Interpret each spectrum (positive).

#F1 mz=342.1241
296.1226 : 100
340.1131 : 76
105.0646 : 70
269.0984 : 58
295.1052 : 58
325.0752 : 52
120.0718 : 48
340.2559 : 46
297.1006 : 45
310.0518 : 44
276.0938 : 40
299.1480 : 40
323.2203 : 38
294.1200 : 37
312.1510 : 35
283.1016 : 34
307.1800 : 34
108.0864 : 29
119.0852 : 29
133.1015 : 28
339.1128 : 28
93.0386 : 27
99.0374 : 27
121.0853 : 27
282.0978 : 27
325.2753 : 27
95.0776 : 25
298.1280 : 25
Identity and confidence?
Neutral losses: CH3NO to 297.1006, CH4S to 294.1200. Fragments with one fitting formula: 133.1015 C10H13+, 121.0853 C5H13O3+, 119.0852 C9H11+, 105.0646 C3H9N2O2+. Retention 12.4 min.

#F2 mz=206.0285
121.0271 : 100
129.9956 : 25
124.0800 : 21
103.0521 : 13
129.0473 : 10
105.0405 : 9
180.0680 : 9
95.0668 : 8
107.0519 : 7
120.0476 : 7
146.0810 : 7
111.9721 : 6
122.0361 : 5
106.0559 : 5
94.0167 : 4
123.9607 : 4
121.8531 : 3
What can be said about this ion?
Candidate ion formulas, none certain: C10H8NO2S+ 0.15. Retention 13.0 min.

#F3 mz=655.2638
488.1640 : 100
518.1863 : 87
323.0925 : 62 (C22H13NO2+•)
519.1782 : 47 (C33H27O6+)
489.1678 : 44
490.1843 : 37 (C28H28NO7+)
653.2991 : 21
460.1666 : 20 (C34H22NO+)
394.1353 : 19 (C18H22N2O8+•)
291.0621 : 18 (C18H11O4+)
364.1274 : 16
265.0808 : 15 (C12H13N2O5+)
491.1880 : 15
295.1396 : 14
324.0964 : 13
383.1403 : 13
297.1122 : 12 (C18H17O4+)
298.0988 : 12
321.0801 : 12
110.0577 : 11
366.1262 : 11
313.1732 : 11 (C15H25N2O5+)
493.1808 : 11
327.2119 : 11
280.0962 : 11 (C17H14NO3+)
308.0746 : 10 (C14H14NO7+)
394.3019 : 10
284.1250 : 10 (C17H18NO3+)
Which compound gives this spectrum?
Ion formula probably C37H39N2O9+. (p = 0.60). Retention 12.5 min.

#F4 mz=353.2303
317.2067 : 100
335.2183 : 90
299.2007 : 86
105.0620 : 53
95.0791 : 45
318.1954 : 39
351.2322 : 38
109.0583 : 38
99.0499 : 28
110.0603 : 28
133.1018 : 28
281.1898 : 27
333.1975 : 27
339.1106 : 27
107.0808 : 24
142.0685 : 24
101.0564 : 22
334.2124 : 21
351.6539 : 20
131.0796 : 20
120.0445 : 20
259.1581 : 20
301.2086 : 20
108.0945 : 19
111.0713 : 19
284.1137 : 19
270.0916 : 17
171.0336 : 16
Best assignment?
Ion formula probably C20H33O5+. The call may need more than this one scan. Some main peaks are unassigned, so the spectrum may be mixed. Retention 12.6 min.

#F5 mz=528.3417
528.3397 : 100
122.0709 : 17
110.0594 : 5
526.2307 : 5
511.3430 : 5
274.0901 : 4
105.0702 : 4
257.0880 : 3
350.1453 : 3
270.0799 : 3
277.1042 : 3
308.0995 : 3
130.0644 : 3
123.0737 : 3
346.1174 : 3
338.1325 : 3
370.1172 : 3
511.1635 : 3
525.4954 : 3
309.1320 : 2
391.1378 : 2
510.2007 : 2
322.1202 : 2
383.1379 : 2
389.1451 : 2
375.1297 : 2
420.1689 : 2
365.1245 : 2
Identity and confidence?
Fragments with one fitting formula: 130.0644 C9H8N+, 105.0702 C8H9+. Commonly read as 130.0644 (indole methylene), though other structures fit. Retention 12.5 min.

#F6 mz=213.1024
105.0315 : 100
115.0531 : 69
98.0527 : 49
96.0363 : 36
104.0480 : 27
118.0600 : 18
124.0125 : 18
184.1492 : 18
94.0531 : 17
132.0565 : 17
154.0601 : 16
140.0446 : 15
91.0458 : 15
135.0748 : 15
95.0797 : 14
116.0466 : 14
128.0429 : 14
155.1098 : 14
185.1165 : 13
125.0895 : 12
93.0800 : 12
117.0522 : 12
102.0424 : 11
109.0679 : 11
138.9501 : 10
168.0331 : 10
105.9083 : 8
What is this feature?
Ion C13H13N2O+, likely [M+H]+ of C13H12N2O; structure open. Some main peaks are unassigned, so the spectrum may be mixed. Retention 13.1 min.

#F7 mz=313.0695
313.0677 : 100 (precursor)
298.0467 : 24 (C16H10O6+•)
269.0458 : 5
121.0263 : 4
273.9938 : 4
299.0548 : 4 (C16H11O6+ (loss of CH2))
300.0562 : 3
123.0076 : 3
128.0567 : 2
118.0456 : 2
119.0530 : 2
265.1023 : 2
270.0535 : 2
105.0611 : 2
295.1138 : 2
152.0182 : 2
107.0542 : 1
296.1104 : 1
297.0812 : 1
311.2474 : 1
115.0525 : 1 (C9H7+)
255.0631 : 1 (C15H11O4+ (loss of C2H2O2))
156.0524 : 1
137.0025 : 1
124.0134 : 1
294.1501 : 1
285.1104 : 1
129.0599 : 1
What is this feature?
Ion C17H13O6+, likely [M+H]+ of C17H12O6; structure open. (p = 0.80). Retention 13.0 min.

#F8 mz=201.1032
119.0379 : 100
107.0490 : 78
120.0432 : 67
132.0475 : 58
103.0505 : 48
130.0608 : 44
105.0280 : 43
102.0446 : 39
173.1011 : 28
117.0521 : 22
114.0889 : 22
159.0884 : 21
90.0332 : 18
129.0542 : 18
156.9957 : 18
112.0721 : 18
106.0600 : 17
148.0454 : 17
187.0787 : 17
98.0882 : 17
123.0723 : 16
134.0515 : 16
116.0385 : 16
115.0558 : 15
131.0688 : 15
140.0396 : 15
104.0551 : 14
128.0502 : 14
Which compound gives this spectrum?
Ion formula probably C12H13N2O+. The call may need more than this one scan. Some main peaks are unassigned, so the spectrum may be mixed. Retention 12.8 min.

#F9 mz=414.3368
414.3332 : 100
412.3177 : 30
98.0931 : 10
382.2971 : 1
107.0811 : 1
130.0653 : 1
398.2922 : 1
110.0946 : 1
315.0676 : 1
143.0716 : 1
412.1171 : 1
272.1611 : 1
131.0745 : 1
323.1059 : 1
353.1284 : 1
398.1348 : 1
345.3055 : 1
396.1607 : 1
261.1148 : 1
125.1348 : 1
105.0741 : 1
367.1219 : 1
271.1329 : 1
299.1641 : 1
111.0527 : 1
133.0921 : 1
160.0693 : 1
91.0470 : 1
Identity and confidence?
Composition C27H44NO2+; not identified further. Retention 13.1 min.

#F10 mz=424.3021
371.2537 : 100 (C24H35O3+ (loss of 2 H2O + NH3))
353.2446 : 69 (C24H33O2+ (loss of H9NO3))
335.2336 : 30 (C24H31O+ (loss of H11NO4))
389.2680 : 17 (C24H37O4+ (loss of H2O + NH3))
372.2599 : 13
369.2336 : 10
119.0800 : 9
387.2524 : 8
354.2431 : 8 (C23H32NO2+ (loss of CH10O3))
386.2554 : 7
325.2341 : 6 (C19H33O4+ (loss of C5H9NO))
422.2628 : 6
107.0817 : 5
370.2391 : 5
333.2223 : 5
293.1976 : 4
311.2079 : 4
295.1941 : 4
352.2400 : 4
91.0450 : 3
338.2122 : 3
349.1029 : 3
133.1006 : 3
390.2710 : 3
269.1809 : 3
336.2381 : 3
105.0712 : 3
372.1392 : 3
What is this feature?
Ion C24H42NO5+, likely [M+NH4]+ of C24H38O5; structure open. (p = 0.93). Retention 13.2 min.
Candidates for C24H38O5 [M+NH4]+, with the chance of each: 30% 7-Ketodeoxycholic acid, CC(CCC(=O)O)C1CCC2C3C(=O)CC4CC(O)CCC4(C)C3CC(O)C12C | 4% CC(CCC(=O)O)C1CCC2C3C(O)CC4CC(O)CCC4(C)C3C(=O)CC12C | 66% something else

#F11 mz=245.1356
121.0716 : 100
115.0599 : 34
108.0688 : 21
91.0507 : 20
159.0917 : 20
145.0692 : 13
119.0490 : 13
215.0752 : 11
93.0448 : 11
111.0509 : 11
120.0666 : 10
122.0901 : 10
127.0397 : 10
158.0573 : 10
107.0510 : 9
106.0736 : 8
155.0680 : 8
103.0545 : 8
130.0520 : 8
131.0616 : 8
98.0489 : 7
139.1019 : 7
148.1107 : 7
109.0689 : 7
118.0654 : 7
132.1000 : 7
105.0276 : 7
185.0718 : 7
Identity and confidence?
Fragments with one fitting formula: 118.0654 C8H8N+, 103.0545 C8H7+. Retention 12.7 min.

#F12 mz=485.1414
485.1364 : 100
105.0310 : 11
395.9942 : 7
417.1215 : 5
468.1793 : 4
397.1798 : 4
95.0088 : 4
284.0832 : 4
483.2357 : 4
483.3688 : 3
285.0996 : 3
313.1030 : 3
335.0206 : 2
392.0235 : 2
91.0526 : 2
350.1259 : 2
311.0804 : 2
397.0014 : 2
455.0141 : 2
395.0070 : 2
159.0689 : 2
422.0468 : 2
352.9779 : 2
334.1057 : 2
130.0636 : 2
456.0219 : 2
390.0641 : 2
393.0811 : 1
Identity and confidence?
Ion formula probably C23H26NaO10+. Retention 13.1 min.

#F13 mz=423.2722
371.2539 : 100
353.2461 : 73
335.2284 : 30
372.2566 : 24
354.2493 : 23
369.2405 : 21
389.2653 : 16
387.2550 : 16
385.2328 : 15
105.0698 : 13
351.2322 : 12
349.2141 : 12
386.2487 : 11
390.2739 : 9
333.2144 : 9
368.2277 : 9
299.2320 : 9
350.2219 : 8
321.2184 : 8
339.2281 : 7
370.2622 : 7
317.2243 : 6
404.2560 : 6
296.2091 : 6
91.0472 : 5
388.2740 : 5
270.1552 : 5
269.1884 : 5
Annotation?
Ion formula probably C24H39O6+. Some main peaks are unassigned, so the spectrum may be mixed. Retention 13.2 min.

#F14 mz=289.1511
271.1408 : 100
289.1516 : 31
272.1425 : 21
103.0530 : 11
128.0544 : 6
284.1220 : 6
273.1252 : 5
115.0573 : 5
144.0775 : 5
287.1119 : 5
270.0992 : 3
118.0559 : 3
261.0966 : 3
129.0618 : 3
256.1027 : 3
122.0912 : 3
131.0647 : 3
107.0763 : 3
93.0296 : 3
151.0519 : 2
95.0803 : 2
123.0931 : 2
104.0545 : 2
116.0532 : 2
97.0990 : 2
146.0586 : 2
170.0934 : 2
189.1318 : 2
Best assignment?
Candidate ion formulas, none certain: C11H21N4O5+ 0.17; C9H26N2O6P+ 0.17. Retention 12.5 min.

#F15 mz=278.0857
126.0360 : 100 (C6H8NS+)
278.0834 : 32 (precursor)
113.0272 : 16
97.0058 : 12
99.0238 : 11
103.0526 : 7 (C8H7+)
107.0487 : 7 (C7H7O+)
114.0360 : 5 (C5H8NS+)
127.0390 : 5
102.0847 : 4
96.0404 : 4
259.0115 : 4
270.0810 : 4
106.0290 : 3
112.0347 : 3
144.0431 : 3
89.0306 : 3
128.0253 : 3
275.0863 : 3
98.0469 : 3
101.0157 : 3
261.0709 : 3
91.0502 : 3
115.0517 : 3
258.0840 : 3
274.0823 : 3
104.0549 : 3
180.0850 : 3
Which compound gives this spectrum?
Ion formula probably C14H16NO3S+. (p = 0.60). Retention 12.6 min.
Candidates for C14H15NO3S [M+H]+, with the chance of each: 10% Acaromyester A, Cc1ncsc1CCOC(=O)Cc1ccc(O)cc1 | 90% something else

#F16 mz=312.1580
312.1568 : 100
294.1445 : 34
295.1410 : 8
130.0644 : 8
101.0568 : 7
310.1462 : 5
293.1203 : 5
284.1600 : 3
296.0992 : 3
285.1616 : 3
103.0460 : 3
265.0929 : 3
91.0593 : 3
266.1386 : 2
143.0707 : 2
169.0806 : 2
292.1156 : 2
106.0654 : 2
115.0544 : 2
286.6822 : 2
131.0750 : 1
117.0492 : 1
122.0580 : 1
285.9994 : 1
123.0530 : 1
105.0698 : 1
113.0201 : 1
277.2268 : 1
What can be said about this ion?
Neutral losses: H2O to 294.1445, CO to 284.1600. Fragments with one fitting formula: 130.0644 C9H8N+, 115.0544 C9H7+, 106.0654 C7H8N+. Commonly read as 130.0644 (indole methylene), though other structures fit. Retention 12.6 min.

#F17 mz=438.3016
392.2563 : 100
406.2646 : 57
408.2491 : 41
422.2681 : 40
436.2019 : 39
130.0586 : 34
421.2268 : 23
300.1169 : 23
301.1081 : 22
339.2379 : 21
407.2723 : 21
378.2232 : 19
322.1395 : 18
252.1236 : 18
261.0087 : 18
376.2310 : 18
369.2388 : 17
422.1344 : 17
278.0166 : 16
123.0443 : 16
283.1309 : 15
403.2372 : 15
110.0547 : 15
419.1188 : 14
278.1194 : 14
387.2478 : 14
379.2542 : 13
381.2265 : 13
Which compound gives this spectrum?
Neutral losses: C2H6O to 392.2563. Fragments with one fitting formula: 123.0443 C7H7O2+. Retention 12.4 min.

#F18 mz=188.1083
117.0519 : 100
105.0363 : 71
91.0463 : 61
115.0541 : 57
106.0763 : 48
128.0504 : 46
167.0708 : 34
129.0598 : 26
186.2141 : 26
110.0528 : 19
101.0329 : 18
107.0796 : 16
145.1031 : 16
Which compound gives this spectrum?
Fragments with one fitting formula: 115.0541 C9H7+. Retention 12.6 min.

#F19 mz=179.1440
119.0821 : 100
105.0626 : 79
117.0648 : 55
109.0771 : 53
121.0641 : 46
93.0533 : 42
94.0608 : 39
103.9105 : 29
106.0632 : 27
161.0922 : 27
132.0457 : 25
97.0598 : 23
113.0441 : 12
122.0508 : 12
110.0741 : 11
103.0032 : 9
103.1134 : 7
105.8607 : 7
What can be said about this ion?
Not annotated. Retention 12.7 min.

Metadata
Source: Bacteria (unidentified marine isolate)
Acquired on: micrOTOF-Q II
Medium: A1 liquid medium
Extract: ethyl acetate
Method: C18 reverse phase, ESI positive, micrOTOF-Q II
Insecticidal activity class: C
Material: bacterial culture extract
Data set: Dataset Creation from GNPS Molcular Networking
